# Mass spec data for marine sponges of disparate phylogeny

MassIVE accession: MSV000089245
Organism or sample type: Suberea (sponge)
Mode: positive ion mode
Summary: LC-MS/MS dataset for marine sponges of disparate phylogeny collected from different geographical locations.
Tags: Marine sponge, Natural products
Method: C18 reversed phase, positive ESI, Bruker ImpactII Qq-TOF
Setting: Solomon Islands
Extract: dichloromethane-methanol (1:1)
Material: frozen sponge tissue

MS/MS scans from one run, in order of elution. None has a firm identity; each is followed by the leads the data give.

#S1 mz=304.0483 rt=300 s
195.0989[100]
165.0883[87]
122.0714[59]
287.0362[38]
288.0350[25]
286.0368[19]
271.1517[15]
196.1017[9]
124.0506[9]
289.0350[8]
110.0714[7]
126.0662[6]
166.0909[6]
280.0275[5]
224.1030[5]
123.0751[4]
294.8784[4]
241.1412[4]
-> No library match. No formula scored well. Fragments with one fitting formula: 124.0506 C5H6N3O+, 122.0714 C6H8N3+.

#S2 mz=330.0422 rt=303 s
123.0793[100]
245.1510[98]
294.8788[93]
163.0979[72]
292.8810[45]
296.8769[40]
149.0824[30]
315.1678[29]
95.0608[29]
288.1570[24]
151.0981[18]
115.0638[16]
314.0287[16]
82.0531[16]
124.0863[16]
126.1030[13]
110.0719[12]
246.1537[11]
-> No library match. No formula scored well. Fragments with one fitting formula: 126.1030 C6H12N3+, 110.0719 C5H8N3+, 95.0608 C5H7N2+.

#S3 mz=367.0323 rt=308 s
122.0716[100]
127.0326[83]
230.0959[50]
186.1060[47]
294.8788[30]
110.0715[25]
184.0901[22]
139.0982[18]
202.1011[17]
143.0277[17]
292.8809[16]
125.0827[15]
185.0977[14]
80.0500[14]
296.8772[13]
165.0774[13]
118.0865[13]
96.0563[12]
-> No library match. No formula scored well. Fragments with one fitting formula: 139.0982 C6H11N4+, 125.0827 C5H9N4+, 122.0716 C6H8N3+, 118.0865 C5H12NO2+, 110.0715 C5H8N3+, 80.0500 C5H6N+. Commonly read as 110.0715 (histidine immonium), though other structures fit.

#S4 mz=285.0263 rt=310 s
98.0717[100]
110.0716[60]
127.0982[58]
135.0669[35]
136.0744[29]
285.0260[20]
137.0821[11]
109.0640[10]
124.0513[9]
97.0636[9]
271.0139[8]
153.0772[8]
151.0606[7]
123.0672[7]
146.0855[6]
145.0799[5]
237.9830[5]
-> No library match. No formula scored well. Fragments with one fitting formula: 151.0606 C5H11O5+.

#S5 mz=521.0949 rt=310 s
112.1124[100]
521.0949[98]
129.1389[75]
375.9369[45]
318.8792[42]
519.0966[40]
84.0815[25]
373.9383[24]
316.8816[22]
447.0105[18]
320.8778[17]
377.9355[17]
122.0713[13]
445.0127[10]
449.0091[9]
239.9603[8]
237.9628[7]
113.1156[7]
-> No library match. No formula scored well. Fragments with one fitting formula: 129.1389 C7H17N2+, 122.0713 C6H8N3+, 112.1124 C7H14N+, 84.0815 C5H10N+. Commonly read as 84.0815 (lysine or pipecolate immonium), though other structures fit.

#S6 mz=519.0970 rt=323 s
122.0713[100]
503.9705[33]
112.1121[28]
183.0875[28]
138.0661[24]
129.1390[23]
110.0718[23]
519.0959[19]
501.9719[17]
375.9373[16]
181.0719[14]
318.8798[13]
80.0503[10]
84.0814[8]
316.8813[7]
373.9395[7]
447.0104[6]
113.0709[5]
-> [M+H]+ of C20H32Br2N4O2; best candidate, uncertain: COc1c(Br)cc(C=CC(=O)NCCCNCCCCNCCCN)cc1Br. Likely class: Cinnamic acids and derivatives.
Ranked candidates for C20H32Br2N4O2 [M+H]+: 0.56 COc1c(Br)cc(C=CC(=O)NCCCNCCCCNCCCN)cc1Br; 0.44 not listed
Peak assignments: 80.0503: C5H6N+; 84.0814: C5H10N+; 110.0718: C5H8N3+; 112.1121: C7H14N+; 113.0709: C5H9N2O+; 122.0713: C6H8N3+; 129.1390: C7H17N2+; 138.0661: C6H8N3O+; 181.0719: C7H9N4O2+; 183.0875: C7H11N4O2+; 316.8813: C10H7Br2O2+; 373.9395: C13H14Br2NO2+ loss of C7H19N3; 519.0959: C20H33Br2N4O2+ (precursor)

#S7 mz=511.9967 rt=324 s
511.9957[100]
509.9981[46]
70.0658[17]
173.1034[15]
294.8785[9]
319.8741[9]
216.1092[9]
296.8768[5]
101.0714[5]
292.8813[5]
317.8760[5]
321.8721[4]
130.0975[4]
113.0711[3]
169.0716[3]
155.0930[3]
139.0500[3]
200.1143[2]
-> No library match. No formula scored well. Fragments with one fitting formula: 173.1034 C6H13N4O2+, 155.0930 C6H11N4O+, 139.0500 C6H7N2O2+, 130.0975 C5H12N3O+, 113.0711 C5H9N2O+, 101.0714 C4H9N2O+, 70.0658 C4H8N+. Commonly read as 70.0658 (proline immonium), though other structures fit.

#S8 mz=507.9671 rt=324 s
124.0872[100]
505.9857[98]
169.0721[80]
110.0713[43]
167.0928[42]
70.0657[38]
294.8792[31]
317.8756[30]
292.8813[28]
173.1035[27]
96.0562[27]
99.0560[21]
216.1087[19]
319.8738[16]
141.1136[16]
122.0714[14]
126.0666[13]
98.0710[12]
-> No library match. No formula scored well. Fragments with one fitting formula: 173.1035 C6H13N4O2+, 141.1136 C6H13N4+, 126.0666 C5H8N3O+, 124.0872 C6H10N3+, 122.0714 C6H8N3+, 110.0713 C5H8N3+, 99.0560 C4H7N2O+, 98.0710 C4H8N3+, 96.0562 C4H6N3+, 70.0657 C4H8N+. Commonly read as 110.0713 (histidine immonium), 70.0657 (proline immonium), though other structures fit.

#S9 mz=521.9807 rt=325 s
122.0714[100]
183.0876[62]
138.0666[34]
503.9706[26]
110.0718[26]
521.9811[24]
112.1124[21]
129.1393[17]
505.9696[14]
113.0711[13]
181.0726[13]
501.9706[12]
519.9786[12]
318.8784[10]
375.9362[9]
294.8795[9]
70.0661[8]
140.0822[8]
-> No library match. No formula scored well. Losses from the precursor: H2O to 503.9706. Fragments with one fitting formula: 140.0822 C6H10N3O+, 138.0666 C6H8N3O+, 129.1393 C7H17N2+, 122.0714 C6H8N3+, 113.0711 C5H9N2O+, 112.1124 C7H14N+, 110.0718 C5H8N3+. Commonly read as 110.0718 (histidine immonium), though other structures fit.

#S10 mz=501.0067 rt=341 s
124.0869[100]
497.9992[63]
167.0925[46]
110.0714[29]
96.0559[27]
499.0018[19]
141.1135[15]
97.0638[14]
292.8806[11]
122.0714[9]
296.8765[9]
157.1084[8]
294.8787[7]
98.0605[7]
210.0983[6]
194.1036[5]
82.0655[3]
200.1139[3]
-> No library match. No formula scored well. Fragments with one fitting formula: 157.1084 C6H13N4O+, 141.1135 C6H13N4+, 124.0869 C6H10N3+, 122.0714 C6H8N3+, 110.0714 C5H8N3+, 98.0605 C5H8NO+, 96.0559 C4H6N3+. Commonly read as 110.0714 (histidine immonium), though other structures fit.

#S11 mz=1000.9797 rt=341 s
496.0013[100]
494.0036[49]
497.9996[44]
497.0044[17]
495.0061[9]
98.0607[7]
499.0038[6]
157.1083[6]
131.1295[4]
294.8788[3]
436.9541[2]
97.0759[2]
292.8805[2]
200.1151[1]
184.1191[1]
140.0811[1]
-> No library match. No formula scored well. Fragments with one fitting formula: 157.1083 C6H13N4O+, 98.0607 C5H8NO+.

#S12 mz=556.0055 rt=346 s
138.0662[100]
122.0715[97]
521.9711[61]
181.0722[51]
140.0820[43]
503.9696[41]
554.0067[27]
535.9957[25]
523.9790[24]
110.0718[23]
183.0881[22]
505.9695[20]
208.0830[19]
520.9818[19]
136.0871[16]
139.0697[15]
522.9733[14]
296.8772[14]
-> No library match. No formula scored well. Losses from the precursor: CH4O to 523.9790. Fragments with one fitting formula: 140.0820 C6H10N3O+, 138.0662 C6H8N3O+, 136.0871 C7H10N3+, 122.0715 C6H8N3+, 110.0718 C5H8N3+. Commonly read as 110.0718 (histidine immonium), though other structures fit.

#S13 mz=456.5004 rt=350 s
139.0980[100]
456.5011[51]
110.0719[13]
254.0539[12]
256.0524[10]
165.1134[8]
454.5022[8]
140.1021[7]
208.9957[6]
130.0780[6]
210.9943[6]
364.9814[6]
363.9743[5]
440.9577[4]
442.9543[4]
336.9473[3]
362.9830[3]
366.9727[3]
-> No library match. No formula scored well. Fragments with one fitting formula: 139.0980 C6H11N4+, 110.0719 C5H8N3+.

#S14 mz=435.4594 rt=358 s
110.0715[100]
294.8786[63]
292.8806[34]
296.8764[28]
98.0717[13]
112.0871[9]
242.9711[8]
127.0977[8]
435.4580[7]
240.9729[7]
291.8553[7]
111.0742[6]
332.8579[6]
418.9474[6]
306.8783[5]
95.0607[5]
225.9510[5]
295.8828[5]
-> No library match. No formula scored well. Fragments with one fitting formula: 127.0977 C5H11N4+, 112.0871 C5H10N3+, 110.0715 C5H8N3+, 98.0717 C4H8N3+, 95.0607 C5H7N2+. Commonly read as 110.0715 (histidine immonium), though other structures fit.

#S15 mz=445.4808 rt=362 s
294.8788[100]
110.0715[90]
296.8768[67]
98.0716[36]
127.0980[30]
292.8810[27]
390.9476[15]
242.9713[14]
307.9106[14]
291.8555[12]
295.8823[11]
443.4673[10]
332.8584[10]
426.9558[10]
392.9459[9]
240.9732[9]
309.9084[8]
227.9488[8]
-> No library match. No formula scored well. Fragments with one fitting formula: 127.0980 C5H11N4+, 110.0715 C5H8N3+, 98.0716 C4H8N3+. Commonly read as 110.0715 (histidine immonium), though other structures fit.

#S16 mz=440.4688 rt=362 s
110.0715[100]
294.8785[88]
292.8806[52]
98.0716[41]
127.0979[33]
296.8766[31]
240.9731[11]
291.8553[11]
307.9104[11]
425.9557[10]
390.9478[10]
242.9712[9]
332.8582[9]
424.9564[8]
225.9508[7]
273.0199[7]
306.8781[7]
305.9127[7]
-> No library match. No formula scored well. Fragments with one fitting formula: 127.0979 C5H11N4+, 110.0715 C5H8N3+, 98.0716 C4H8N3+. Commonly read as 110.0715 (histidine immonium), though other structures fit.

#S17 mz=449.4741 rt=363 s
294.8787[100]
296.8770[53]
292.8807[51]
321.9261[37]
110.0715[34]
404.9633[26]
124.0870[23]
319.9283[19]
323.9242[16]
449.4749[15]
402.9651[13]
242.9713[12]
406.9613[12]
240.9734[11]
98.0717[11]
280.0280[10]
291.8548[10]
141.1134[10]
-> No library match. No formula scored well. Fragments with one fitting formula: 141.1134 C6H13N4+, 124.0870 C6H10N3+, 110.0715 C5H8N3+, 98.0717 C4H8N3+. Commonly read as 110.0715 (histidine immonium), though other structures fit.

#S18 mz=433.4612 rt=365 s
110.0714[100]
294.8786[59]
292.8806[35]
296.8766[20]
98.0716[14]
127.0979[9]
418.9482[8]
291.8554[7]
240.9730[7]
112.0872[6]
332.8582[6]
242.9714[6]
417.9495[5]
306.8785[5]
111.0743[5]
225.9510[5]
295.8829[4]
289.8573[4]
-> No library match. No formula scored well. Fragments with one fitting formula: 127.0979 C5H11N4+, 112.0872 C5H10N3+, 110.0714 C5H8N3+, 98.0716 C4H8N3+. Commonly read as 110.0714 (histidine immonium), though other structures fit.

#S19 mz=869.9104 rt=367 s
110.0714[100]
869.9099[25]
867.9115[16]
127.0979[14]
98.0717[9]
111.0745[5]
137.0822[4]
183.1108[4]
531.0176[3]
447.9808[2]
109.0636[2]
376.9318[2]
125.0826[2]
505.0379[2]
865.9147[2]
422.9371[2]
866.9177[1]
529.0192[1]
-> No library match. No formula scored well. Fragments with one fitting formula: 127.0979 C5H11N4+, 110.0714 C5H8N3+, 98.0717 C4H8N3+. Commonly read as 110.0714 (histidine immonium), though other structures fit.

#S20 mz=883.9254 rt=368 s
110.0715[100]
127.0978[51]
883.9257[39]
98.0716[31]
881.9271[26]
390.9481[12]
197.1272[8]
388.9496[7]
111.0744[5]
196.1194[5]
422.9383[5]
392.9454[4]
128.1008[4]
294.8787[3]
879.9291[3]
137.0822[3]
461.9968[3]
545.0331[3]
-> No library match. No formula scored well. Fragments with one fitting formula: 127.0978 C5H11N4+, 110.0715 C5H8N3+, 98.0716 C4H8N3+. Commonly read as 110.0715 (histidine immonium), though other structures fit.

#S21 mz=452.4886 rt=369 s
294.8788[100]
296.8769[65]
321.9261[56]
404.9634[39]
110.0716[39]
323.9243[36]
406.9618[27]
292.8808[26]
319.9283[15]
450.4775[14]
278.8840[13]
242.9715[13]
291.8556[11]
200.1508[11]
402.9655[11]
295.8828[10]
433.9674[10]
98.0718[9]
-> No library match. No formula scored well. Fragments with one fitting formula: 110.0716 C5H8N3+, 98.0718 C4H8N3+. Commonly read as 110.0716 (histidine immonium), though other structures fit.

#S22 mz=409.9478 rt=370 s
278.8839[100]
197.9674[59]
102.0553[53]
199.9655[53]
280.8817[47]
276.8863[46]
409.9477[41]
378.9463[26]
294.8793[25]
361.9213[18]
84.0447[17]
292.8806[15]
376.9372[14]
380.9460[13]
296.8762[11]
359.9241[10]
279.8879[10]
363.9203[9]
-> Reads as inorganic or metal-containing ion.

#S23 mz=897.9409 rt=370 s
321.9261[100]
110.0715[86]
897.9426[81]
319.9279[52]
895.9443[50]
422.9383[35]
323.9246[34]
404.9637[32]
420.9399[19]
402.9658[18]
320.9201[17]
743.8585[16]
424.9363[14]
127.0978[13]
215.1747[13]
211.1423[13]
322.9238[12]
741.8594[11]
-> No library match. No formula scored well. Fragments with one fitting formula: 127.0978 C5H11N4+, 110.0715 C5H8N3+. Commonly read as 110.0715 (histidine immonium), though other structures fit.

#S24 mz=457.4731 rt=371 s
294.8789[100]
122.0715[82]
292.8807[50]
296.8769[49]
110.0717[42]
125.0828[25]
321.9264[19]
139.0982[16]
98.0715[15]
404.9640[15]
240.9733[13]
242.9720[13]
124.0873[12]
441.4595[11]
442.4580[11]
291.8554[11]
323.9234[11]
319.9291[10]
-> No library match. No formula scored well. Fragments with one fitting formula: 139.0982 C6H11N4+, 125.0828 C5H9N4+, 124.0873 C6H10N3+, 122.0715 C6H8N3+, 110.0717 C5H8N3+, 98.0715 C4H8N3+. Commonly read as 110.0717 (histidine immonium), though other structures fit.

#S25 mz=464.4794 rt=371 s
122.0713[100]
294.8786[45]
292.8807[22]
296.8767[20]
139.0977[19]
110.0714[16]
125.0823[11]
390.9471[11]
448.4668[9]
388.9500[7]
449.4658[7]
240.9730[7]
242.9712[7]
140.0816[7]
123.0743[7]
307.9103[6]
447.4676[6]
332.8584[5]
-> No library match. No formula scored well. Fragments with one fitting formula: 140.0816 C6H10N3O+, 139.0977 C6H11N4+, 125.0823 C5H9N4+, 122.0713 C6H8N3+, 110.0714 C5H8N3+. Commonly read as 110.0714 (histidine immonium), though other structures fit.
